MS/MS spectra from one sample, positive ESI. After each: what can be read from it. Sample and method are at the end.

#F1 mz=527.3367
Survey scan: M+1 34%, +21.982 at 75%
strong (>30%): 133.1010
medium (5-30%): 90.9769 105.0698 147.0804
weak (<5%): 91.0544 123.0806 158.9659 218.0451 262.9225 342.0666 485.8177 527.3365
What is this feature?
Best ion formula, uncertain: C32H47O6+. This scan alone may not settle the call. Confidence 0.77. It comes off at 3.6 min. Energy setting: 25.
Peak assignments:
527.3365 C32H47O6+ precursor
147.0804 C10H11O+
133.1010 C10H13+
105.0698 C8H9+
91.0544 C7H7+

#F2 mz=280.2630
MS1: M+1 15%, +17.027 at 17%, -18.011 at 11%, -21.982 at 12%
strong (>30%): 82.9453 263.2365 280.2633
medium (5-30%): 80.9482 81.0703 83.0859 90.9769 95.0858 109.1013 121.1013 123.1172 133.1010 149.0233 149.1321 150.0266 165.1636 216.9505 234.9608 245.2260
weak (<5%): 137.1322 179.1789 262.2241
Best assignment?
Probably FA 18:2 amide, C18H33NO, as [M+H]+. Confidence 0.75. It comes off at 3.6 min. Energy setting: 25.
Peak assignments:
280.2633 C18H34NO+ precursor
263.2365 C18H31O+ (loss of NH3)
245.2260 C18H29+ (loss of H2O + NH3)
179.1789 C13H23+
165.1636 C12H21+
149.1321 C11H17+
137.1322 C10H17+
133.1010 C10H13+
123.1172 C9H15+
121.1013 C9H13+
109.1013 C8H13+
95.0858 C7H11+
83.0859 C6H11+
81.0703 C6H9+

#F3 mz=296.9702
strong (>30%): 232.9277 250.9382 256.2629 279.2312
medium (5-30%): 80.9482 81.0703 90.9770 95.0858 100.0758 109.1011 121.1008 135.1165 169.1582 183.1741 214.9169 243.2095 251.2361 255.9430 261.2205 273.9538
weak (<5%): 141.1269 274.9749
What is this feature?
Small ions: 95.0858 C7H11+, 81.0703 C6H9+. The spectrum may be mixed. It comes off at 3.6 min. Energy setting: 25.

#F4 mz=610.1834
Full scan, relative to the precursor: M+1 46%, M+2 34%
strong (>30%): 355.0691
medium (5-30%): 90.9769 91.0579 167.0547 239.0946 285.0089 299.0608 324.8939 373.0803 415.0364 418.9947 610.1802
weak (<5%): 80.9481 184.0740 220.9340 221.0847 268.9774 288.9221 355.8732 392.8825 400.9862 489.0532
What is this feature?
Reads as siloxane background ion. Confidence 0.95. It comes off at 3.6 min. Energy setting: 25.

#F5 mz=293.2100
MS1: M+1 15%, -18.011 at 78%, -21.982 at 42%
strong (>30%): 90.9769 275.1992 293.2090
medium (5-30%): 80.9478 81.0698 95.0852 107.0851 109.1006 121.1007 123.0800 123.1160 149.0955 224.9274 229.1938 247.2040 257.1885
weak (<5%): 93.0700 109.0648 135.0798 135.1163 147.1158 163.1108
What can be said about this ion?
Neutral losses: H2O to 275.1992, CH2O2 + H2O to 229.1938. Small ions: 123.0800 C8H11O+, 121.1007 C9H13+, 109.0648 C7H9O+, 107.0851 C8H11+, 95.0852 C7H11+, 93.0700 C7H9+, 81.0698 C6H9+. It comes off at 3.6 min. Energy setting: 25.

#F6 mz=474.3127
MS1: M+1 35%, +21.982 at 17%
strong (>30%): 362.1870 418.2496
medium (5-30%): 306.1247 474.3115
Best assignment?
Best ion formula, uncertain: C28H45NO3P+. Likely class: Benzene and substituted derivatives. Confidence 0.72. It comes off at 3.6 min. Energy setting: 25.
Peak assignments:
474.3115 C28H45NO3P+ precursor
418.2496 C24H37NO3P+ (loss of C4H8)
362.1870 C20H29NO3P+
306.1247 C16H21NO3P+
Ranked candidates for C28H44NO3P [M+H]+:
CC(C)(C)c1ccc(OP(N)(=O)Oc2ccc(C(C)(C)C)cc2C(C)(C)C)c(C(C)(C)C)c1 (in silico) (18%)
something else (82%)

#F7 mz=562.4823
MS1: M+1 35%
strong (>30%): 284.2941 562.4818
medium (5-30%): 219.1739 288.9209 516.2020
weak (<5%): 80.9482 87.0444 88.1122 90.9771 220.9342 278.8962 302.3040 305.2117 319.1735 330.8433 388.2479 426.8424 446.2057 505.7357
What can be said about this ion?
Ranked ion formulas (unconfirmed): C35H64NO4+ (42% of fragment height). If C35H64NO4+: fragments: 305.2117 C19H29O3+, 284.2941 C18H38NO+, 219.1739 C15H23O+. It comes off at 3.7 min. Energy setting: 25.

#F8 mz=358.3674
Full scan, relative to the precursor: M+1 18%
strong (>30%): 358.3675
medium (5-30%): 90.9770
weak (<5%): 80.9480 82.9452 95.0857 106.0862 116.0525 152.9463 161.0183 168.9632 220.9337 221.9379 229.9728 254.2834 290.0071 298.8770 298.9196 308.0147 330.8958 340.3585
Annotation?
Neutral losses: H2O to 340.3585. Small ions: 106.0862 C4H12NO2+, 95.0857 C7H11+. It comes off at 3.7 min. Energy setting: 25.

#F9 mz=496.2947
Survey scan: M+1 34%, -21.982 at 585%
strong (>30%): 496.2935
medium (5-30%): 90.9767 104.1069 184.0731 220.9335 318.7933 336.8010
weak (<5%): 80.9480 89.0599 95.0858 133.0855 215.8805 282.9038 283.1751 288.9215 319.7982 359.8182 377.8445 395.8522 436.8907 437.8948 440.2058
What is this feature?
Best ion formula, uncertain: C28H44NNaO3P+. Another ion of the same compound would help confirm this. It comes off at 3.7 min. Energy setting: 25.

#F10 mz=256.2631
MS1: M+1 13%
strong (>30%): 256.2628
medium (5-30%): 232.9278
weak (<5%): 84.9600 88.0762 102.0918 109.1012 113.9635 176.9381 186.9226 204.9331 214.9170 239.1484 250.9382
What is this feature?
Best ion formula, uncertain: C16H34NO+. This spectrum alone may not be enough to confirm it. It comes off at 3.7 min. Energy setting: 25.

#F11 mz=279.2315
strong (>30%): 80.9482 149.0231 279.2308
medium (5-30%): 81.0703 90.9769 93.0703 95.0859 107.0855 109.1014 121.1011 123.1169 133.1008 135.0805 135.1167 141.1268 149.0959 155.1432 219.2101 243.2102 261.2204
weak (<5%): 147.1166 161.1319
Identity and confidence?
The ion is C18H31O2+. The spectrum may be mixed. It comes off at 3.7 min. Energy setting: 25.

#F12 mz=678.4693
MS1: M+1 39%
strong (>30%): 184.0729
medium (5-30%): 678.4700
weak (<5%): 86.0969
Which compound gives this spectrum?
Best ion formula, uncertain: C35H69NO9P+. Likely class: Glycerophospholipids. Confidence 0.85. It comes off at 3.7 min. Energy setting: 25.
Peak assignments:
678.4700 C35H69NO9P+ precursor
184.0729 C5H15NO4P+

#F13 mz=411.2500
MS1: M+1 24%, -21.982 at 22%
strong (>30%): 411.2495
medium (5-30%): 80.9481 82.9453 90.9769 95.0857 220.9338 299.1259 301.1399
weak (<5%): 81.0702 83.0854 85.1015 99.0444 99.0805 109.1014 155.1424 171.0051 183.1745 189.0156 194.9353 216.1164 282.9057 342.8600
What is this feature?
Ion C24H36NaO4+, likely [M+Na]+ of C24H36O4; structure open. It comes off at 3.7 min. Energy setting: 25.

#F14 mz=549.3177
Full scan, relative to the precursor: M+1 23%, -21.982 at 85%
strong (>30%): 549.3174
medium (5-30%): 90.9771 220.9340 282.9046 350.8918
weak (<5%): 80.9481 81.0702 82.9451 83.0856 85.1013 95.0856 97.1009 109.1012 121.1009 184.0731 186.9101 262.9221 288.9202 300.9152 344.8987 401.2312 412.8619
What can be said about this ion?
Best ion formula, uncertain: C32H46NaO6+. Another ion of the same compound would help confirm this. It comes off at 3.7 min. Energy setting: 25.

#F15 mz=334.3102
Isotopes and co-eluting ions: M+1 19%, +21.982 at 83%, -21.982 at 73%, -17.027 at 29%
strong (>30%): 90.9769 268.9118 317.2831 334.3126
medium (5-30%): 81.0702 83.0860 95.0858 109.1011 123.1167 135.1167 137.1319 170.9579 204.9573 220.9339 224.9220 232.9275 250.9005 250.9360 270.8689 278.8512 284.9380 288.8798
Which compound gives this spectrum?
Best ion formula, uncertain: C22H40NO+. This spectrum alone may not be enough to confirm it. It comes off at 3.7 min. Energy setting: 25.

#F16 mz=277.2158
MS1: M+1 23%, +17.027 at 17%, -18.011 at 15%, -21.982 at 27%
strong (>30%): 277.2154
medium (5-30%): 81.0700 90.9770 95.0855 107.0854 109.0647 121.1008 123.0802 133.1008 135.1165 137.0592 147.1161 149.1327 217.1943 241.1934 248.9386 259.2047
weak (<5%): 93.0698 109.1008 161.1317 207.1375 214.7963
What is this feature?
The ion is C18H29O2+. Confidence 1.00. It comes off at 3.7 min. Energy setting: 25.
Peak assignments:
277.2154 C18H29O2+ precursor
217.1943 C16H25+ (loss of C2H4O2)
207.1375 C13H19O2+ (loss of C5H10)
161.1317 C12H17+
149.1327 C11H17+
147.1161 C11H15+
137.0592 C8H9O2+
135.1165 C10H15+
133.1008 C10H13+
123.0802 C8H11O+
121.1008 C9H13+
109.1008 C8H13+
109.0647 C7H9O+
107.0854 C8H11+
95.0855 C7H11+
93.0698 C7H9+
81.0700 C6H9+

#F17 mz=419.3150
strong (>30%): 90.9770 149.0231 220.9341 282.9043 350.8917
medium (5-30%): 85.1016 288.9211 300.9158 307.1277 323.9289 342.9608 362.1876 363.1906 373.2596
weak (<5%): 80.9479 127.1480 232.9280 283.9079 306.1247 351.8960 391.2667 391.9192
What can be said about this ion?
The ion is C26H43O4+. Some main peaks are unassigned, so the spectrum may be mixed. The spectrum may be mixed. It comes off at 3.7 min. Energy setting: 25.

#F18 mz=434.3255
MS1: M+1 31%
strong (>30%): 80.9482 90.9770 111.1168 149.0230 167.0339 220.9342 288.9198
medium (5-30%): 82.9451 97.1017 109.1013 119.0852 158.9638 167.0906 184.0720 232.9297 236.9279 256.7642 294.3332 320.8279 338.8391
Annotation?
The ion is C26H44NO4+. It comes off at 3.7 min. Energy setting: 25.

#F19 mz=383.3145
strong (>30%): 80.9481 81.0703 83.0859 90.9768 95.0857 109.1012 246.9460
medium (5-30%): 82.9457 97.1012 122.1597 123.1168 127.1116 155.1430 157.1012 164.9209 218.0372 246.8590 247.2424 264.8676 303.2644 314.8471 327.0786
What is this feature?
Best ion formula, uncertain: C23H43O4+. This spectrum alone may not be enough to confirm it. The spectrum may be mixed. It comes off at 3.7 min. Energy setting: 25.

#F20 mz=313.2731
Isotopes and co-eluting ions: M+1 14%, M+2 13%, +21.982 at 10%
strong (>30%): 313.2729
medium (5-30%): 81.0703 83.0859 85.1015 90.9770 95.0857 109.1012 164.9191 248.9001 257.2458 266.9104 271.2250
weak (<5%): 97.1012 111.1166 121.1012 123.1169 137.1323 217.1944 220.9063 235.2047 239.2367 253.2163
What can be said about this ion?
The ion is C19H37O3+. Confidence 1.00. It comes off at 3.7 min. Energy setting: 25.
Peak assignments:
313.2729 C19H37O3+ precursor
253.2163 C16H29O2+ (loss of C3H8O)
239.2367 C16H31O+ (loss of C3H6O2)
217.1944 C16H25+ (loss of C3H12O3)
137.1323 C10H17+
123.1169 C9H15+
121.1012 C9H13+
111.1166 C8H15+
109.1012 C8H13+
97.1012 C7H13+
95.0857 C7H11+
85.1015 C6H13+
83.0859 C6H11+
81.0703 C6H9+

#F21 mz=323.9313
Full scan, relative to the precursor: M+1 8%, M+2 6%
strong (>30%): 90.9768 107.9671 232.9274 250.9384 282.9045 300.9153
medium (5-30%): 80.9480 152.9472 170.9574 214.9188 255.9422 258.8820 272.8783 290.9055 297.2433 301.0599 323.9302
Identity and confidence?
Reads as inorganic or metal-containing ion. Confidence 0.80. It comes off at 3.7 min. Energy setting: 25.

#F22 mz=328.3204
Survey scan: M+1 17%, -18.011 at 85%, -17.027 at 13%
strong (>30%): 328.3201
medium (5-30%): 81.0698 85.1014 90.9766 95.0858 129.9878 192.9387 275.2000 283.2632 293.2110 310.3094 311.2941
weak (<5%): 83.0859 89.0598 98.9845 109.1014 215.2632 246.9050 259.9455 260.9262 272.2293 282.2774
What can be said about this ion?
The ion is C20H42NO2+. It comes off at 3.7 min. Energy setting: 25.

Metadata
Species: Homo sapiens
Acquired on: ABI Sciex 6600 TripleTOF
Strain: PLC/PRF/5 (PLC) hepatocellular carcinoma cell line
Genotype: circLARP2 knockout
Material: Cultured cells
Run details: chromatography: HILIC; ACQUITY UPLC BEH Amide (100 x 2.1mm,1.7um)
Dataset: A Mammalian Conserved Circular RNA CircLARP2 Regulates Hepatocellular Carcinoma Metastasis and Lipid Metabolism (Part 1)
